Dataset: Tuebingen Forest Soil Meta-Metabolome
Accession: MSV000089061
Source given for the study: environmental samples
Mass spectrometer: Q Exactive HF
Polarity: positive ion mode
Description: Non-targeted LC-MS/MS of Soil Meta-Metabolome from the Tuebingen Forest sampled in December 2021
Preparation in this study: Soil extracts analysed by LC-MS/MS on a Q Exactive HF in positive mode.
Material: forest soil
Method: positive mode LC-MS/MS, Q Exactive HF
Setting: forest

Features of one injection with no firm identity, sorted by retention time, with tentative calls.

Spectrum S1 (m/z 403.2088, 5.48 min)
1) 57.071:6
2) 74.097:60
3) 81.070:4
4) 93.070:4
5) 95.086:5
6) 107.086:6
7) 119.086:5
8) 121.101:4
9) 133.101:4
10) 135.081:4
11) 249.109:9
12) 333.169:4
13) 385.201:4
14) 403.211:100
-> Likely formula C21H32O6 ([M+Na]+, ion C21H32NaO6+).

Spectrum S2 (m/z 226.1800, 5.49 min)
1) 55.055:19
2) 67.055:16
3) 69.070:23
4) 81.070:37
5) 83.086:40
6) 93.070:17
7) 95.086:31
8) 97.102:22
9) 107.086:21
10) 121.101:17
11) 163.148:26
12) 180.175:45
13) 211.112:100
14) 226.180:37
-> Ion formula C13H24NO2+; adduct and structure open. (p = 1.00).
Chance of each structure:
- 13-amino-13-oxotridecanoic acid, NC(=O)CCCCCCCCCCCC(=O)O as [M+H-H2O]+ (in silico) 8%
- 12-cyanododecanoic acid, N#CCCCCCCCCCCCC(=O)O as [M+H]+ 3%
- not listed 89%
Peak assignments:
- m/z 226.180 C13H24NO2+ precursor
- m/z 180.175 C12H22N+
- m/z 163.148 C12H19+
- m/z 107.086 C8H11+
- m/z 97.102 C7H13+
- m/z 95.086 C7H11+
- m/z 93.070 C7H9+
- m/z 83.086 C6H11+
- m/z 81.070 C6H9+
- m/z 69.070 C5H9+
- m/z 67.055 C5H7+
- m/z 55.055 C4H7+

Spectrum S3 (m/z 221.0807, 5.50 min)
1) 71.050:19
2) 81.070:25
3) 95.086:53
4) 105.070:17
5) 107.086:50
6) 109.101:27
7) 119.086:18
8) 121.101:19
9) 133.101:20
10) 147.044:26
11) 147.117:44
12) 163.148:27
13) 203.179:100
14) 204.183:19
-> Ion formula C12H13O4+; adduct and structure open.

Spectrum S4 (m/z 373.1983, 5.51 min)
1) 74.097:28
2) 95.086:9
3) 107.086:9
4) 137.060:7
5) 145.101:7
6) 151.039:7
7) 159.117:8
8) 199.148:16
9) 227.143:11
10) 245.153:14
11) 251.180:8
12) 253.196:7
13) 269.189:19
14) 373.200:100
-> Likely formula C20H30O5 ([M+Na]+, ion C20H30NaO5+). Likely class: Prenol lipids. (p = 0.93).
Peak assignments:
- m/z 373.200 C20H30NaO5+ precursor
- m/z 269.189 C19H25O+
- m/z 253.196 C19H25+
- m/z 251.180 C19H23+
- m/z 245.153 C16H21O2+
- m/z 227.143 C16H19O+
- m/z 199.148 C15H19+
- m/z 151.039 C8H7O3+
- m/z 137.060 C8H9O2+
- m/z 107.086 C8H11+
- m/z 95.086 C7H11+

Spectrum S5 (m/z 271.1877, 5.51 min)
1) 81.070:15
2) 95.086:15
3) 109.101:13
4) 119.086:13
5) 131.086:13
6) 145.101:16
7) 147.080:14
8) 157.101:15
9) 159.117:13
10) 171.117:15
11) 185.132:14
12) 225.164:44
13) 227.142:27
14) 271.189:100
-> Ion formula C13H28NaO4+; adduct and structure open. Another ion of the same compound would help confirm this.

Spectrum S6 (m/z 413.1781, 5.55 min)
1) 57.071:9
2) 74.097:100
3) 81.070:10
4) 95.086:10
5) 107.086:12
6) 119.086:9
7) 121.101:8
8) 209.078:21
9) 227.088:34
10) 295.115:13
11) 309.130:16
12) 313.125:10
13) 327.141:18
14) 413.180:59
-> Small ions: 119.086 C9H11+, 107.086 C8H11+, 95.086 C7H11+, 81.070 C6H9+.

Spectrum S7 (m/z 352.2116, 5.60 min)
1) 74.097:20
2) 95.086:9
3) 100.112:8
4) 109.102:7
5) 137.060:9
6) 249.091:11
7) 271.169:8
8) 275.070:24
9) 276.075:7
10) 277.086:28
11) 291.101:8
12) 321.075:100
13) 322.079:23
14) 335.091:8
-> Best ion formula, uncertain: C19H30NO5+. Much of the strong signal is not assigned to this ion.

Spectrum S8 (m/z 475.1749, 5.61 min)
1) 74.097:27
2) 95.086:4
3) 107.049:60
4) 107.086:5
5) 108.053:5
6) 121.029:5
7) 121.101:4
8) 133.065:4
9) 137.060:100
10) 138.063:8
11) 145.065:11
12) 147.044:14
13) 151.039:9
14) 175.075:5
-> Small ions: 151.039 C8H7O3+, 107.049 C7H7O+. Tentative formulas, best first: C20H31N2O9S+ 0.09.

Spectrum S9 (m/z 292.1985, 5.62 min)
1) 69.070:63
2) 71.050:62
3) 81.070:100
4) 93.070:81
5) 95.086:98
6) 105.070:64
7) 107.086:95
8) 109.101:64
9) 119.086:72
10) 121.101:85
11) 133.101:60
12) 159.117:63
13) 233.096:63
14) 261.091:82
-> Ion formula C18H27O3+; adduct and structure open. The selected precursor is its M+1 isotope peak. (p = 0.94)

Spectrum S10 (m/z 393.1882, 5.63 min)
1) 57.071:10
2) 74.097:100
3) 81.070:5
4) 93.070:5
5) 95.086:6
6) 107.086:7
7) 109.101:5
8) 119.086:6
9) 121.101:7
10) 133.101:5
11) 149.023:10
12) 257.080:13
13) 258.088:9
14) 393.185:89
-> Small ions: 149.023 C8H5O3+, 119.086 C9H11+, 109.101 C8H13+, 107.086 C8H11+, 95.086 C7H11+, 81.070 C6H9+, 74.097 C4H12N+.

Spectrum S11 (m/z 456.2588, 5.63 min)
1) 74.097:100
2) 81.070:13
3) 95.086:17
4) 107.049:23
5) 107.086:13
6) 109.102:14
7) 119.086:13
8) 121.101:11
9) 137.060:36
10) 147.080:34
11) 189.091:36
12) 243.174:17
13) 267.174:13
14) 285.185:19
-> Best ion formula, uncertain: C23H38NO8+. (p = 0.63).
Peak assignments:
- m/z 243.174 C17H23O+
- m/z 189.091 C12H13O2+
- m/z 137.060 C8H9O2+
- m/z 119.086 C9H11+
- m/z 109.102 C8H13+
- m/z 107.086 C8H11+
- m/z 107.049 C7H7O+
- m/z 95.086 C7H11+
- m/z 81.070 C6H9+

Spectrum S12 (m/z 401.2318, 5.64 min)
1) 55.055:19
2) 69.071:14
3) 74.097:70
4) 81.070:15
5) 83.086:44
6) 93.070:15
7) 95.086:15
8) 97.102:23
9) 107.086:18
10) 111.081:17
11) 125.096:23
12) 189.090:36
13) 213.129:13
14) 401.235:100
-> Best ion formula, uncertain: C24H33O5+. (p = 0.77).
Peak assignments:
- m/z 401.235 C24H33O5+ precursor
- m/z 189.090 C12H13O2+
- m/z 125.096 C8H13O+
- m/z 111.081 C7H11O+
- m/z 107.086 C8H11+
- m/z 97.102 C7H13+
- m/z 95.086 C7H11+
- m/z 93.070 C7H9+
- m/z 83.086 C6H11+
- m/z 81.070 C6H9+
- m/z 69.071 C5H9+
- m/z 55.055 C4H7+

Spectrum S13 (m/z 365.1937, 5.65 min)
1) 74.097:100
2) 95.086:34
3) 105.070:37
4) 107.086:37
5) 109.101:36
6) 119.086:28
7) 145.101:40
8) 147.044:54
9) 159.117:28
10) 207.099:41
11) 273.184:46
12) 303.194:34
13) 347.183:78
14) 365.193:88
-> Mass differences fit H2O to 347.183. Small ions: 119.086 C9H11+, 109.101 C8H13+, 107.086 C8H11+, 105.070 C8H9+, 95.086 C7H11+, 74.097 C4H12N+.

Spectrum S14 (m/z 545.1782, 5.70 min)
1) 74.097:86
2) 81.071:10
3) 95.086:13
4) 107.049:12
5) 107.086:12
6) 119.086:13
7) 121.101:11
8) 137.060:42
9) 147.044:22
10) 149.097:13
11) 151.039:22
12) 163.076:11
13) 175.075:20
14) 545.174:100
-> Small ions: 151.039 C8H7O3+, 119.086 C9H11+, 107.086 C8H11+, 107.049 C7H7O+, 95.086 C7H11+.

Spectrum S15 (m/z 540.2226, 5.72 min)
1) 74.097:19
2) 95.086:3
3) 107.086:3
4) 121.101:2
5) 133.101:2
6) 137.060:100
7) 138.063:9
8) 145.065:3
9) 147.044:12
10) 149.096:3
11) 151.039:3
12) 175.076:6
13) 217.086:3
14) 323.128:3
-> Tentative formulas, best first: C29H34NO9+ 0.68. Under C29H34NO9+: main product ions: 175.076 C11H11O2+, 147.044 C9H7O2+, 137.060 C8H9O2+, 74.097 C4H12N+.

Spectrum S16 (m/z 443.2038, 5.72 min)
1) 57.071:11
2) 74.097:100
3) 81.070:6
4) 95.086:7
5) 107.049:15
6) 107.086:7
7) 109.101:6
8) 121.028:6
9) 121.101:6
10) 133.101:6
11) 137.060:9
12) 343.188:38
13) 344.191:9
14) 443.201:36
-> Small ions: 137.060 C8H9O2+, 109.101 C8H13+, 107.086 C8H11+, 107.049 C7H7O+, 95.086 C7H11+, 81.070 C6H9+.

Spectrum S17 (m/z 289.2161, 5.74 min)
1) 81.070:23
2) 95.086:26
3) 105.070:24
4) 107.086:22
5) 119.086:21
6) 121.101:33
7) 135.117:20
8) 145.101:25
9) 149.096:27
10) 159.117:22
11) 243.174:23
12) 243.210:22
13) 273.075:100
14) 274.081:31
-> Ion formula C19H29O2+; adduct and structure open. (p = 0.99).
Peak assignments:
- m/z 243.174 C17H23O+
- m/z 119.086 C9H11+
- m/z 107.086 C8H11+
- m/z 105.070 C8H9+
- m/z 95.086 C7H11+
- m/z 81.070 C6H9+

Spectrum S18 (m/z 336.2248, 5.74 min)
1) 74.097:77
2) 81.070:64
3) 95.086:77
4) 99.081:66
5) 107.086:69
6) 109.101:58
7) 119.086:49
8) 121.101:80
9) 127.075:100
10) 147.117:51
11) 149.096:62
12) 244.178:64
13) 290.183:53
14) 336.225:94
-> Likely formula C20H30O4 ([M+H]+, ion C20H31O4+). The selected precursor is its M+1 isotope peak. (p = 0.82)

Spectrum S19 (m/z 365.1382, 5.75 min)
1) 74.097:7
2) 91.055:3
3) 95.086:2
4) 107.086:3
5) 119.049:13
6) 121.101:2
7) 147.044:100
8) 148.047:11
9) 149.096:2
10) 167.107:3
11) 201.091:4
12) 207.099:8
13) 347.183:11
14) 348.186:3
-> Best ion formula, uncertain: C22H21O5+. (p = 0.84).
Peak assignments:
- m/z 201.091 C13H13O2+
- m/z 147.044 C9H7O2+
- m/z 119.049 C8H7O+

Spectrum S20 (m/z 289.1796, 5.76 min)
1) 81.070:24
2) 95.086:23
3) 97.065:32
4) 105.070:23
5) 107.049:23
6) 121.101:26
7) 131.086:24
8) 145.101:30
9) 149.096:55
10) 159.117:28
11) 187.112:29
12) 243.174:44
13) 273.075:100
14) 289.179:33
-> Ion formula C18H25O3+; adduct and structure open. (p = 1.00).
Peak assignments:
- m/z 289.179 C18H25O3+ precursor
- m/z 243.174 C17H23O+
- m/z 187.112 C13H15O+
- m/z 107.049 C7H7O+
- m/z 105.070 C8H9+
- m/z 97.065 C6H9O+
- m/z 95.086 C7H11+
- m/z 81.070 C6H9+

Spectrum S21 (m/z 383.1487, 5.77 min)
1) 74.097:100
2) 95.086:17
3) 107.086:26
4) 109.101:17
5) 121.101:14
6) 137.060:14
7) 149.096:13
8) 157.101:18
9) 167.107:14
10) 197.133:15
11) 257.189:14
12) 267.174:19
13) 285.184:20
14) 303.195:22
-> Small ions: 109.101 C8H13+, 107.086 C8H11+, 95.086 C7H11+.

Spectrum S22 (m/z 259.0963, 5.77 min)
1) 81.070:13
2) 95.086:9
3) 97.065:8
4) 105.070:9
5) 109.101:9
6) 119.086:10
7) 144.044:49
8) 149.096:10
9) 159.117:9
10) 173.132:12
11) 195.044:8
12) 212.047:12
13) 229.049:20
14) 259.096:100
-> Best ion formula, uncertain: C15H15O4+. (p = 0.69).
Chance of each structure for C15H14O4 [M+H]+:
- Archangin, COC(C)(C)c1cc2c(ccc3ccc(=O)oc32)o1 6%
- Xanthoxyletin, COc1c2c(cc3oc(=O)ccc13)OC(C)(C)C=C2 4%
- Luvangetin, COc1c2c(cc3ccc(=O)oc13)C=CC(C)(C)O2 3%
- not listed 87%
Peak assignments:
- m/z 259.096 C15H15O4+ precursor
- m/z 229.049 C13H9O4+
- m/z 212.047 C13H8O3+•
- m/z 195.044 C13H7O2+
- m/z 119.086 C9H11+
- m/z 105.070 C8H9+
- m/z 97.065 C6H9O+
- m/z 95.086 C7H11+
- m/z 81.070 C6H9+

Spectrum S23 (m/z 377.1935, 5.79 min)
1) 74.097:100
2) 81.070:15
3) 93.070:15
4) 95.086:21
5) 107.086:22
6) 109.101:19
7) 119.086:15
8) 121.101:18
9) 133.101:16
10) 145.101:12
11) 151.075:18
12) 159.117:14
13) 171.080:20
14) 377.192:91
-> Small ions: 119.086 C9H11+, 109.101 C8H13+, 107.086 C8H11+, 95.086 C7H11+, 93.070 C7H9+, 81.070 C6H9+, 74.097 C4H12N+.

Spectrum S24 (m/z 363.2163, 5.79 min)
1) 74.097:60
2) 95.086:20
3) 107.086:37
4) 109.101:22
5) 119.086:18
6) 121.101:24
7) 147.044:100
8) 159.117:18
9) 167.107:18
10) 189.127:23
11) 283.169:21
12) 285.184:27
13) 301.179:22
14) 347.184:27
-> Likely formula C21H30O5 ([M+H]+, ion C21H31O5+). (p = 0.89).
Chance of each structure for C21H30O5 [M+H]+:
- ludongnin G, COC1OCC2(C)CCCC3(COC(=O)C45CC(CCC43)C(C)C5=O)C12 7%
- CC(=O)OC12CCC3C(CCC4C(C)(C(=O)O)CCCC34C)(CC1=O)C2 5%
- not listed 88%
Peak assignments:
- m/z 301.179 C19H25O3+
- m/z 283.169 C19H23O2+
- m/z 189.127 C13H17O+
- m/z 167.107 C10H15O2+
- m/z 147.044 C9H7O2+
- m/z 119.086 C9H11+
- m/z 109.101 C8H13+
- m/z 107.086 C8H11+
- m/z 95.086 C7H11+

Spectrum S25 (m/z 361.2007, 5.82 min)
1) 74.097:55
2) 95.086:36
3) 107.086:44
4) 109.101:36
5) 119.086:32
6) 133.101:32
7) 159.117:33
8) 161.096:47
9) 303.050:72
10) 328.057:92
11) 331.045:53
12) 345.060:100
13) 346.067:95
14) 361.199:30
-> Best ion formula, uncertain: C21H29O5+. (p = 0.84).
Peak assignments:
- m/z 361.199 C21H29O5+ precursor
- m/z 161.096 C11H13O+
- m/z 119.086 C9H11+
- m/z 109.101 C8H13+
- m/z 107.086 C8H11+
- m/z 95.086 C7H11+

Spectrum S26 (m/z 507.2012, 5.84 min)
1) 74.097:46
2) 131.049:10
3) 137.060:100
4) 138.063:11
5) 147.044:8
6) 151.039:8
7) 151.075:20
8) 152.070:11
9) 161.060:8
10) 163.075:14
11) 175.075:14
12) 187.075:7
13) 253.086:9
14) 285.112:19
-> Likely formula C29H30O8 ([M+H]+, ion C29H31O8+). (p = 0.84).
Peak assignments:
- m/z 285.112 C17H17O4+
- m/z 253.086 C16H13O3+
- m/z 187.075 C12H11O2+
- m/z 175.075 C11H11O2+
- m/z 163.075 C10H11O2+
- m/z 161.060 C10H9O2+
- m/z 151.075 C9H11O2+
- m/z 151.039 C8H7O3+
- m/z 147.044 C9H7O2+
- m/z 137.060 C8H9O2+
- m/z 131.049 C9H7O+

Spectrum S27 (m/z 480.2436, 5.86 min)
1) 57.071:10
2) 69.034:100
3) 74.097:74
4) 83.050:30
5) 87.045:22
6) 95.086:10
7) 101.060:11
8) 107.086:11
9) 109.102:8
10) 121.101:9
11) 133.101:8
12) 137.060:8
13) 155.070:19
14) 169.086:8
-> Best ion formula, uncertain: C21H38NO11+. (p = 0.63).
Peak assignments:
- m/z 169.086 C9H13O3+
- m/z 155.070 C8H11O3+
- m/z 137.060 C8H9O2+
- m/z 109.102 C8H13+
- m/z 107.086 C8H11+
- m/z 101.060 C5H9O2+
- m/z 95.086 C7H11+
- m/z 87.045 C4H7O2+
- m/z 83.050 C5H7O+
- m/z 69.034 C4H5O+
- m/z 57.071 C4H9+

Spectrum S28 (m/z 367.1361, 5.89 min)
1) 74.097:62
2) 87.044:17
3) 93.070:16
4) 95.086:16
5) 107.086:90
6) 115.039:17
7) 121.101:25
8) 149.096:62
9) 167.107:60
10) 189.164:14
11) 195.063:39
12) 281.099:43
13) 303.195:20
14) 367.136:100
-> Best ion formula, uncertain: C16H24NaO8+. (p = 0.75).
Peak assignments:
- m/z 367.136 C16H24NaO8+ precursor
- m/z 281.099 C12H18NaO6+
- m/z 195.063 C8H12NaO4+
- m/z 167.107 C10H15O2+
- m/z 115.039 C5H7O3+
- m/z 107.086 C8H11+
- m/z 95.086 C7H11+
- m/z 93.070 C7H9+
- m/z 87.044 C4H7O2+

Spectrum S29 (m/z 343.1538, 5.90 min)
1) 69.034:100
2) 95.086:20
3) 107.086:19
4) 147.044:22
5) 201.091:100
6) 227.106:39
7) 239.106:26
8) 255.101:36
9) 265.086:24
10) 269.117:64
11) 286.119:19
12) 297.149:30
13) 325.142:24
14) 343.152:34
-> Likely formula C20H22O5 ([M+H]+, ion C20H23O5+). (p = 0.82).
Peak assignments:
- m/z 343.152 C20H23O5+ precursor
- m/z 297.149 C19H21O3+
- m/z 286.119 C17H18O4+•
- m/z 269.117 C17H17O3+
- m/z 265.086 C17H13O3+
- m/z 255.101 C16H15O3+
- m/z 239.106 C16H15O2+
- m/z 227.106 C15H15O2+
- m/z 201.091 C13H13O2+
- m/z 147.044 C9H7O2+
- m/z 107.086 C8H11+
- m/z 95.086 C7H11+
- m/z 69.034 C4H5O+
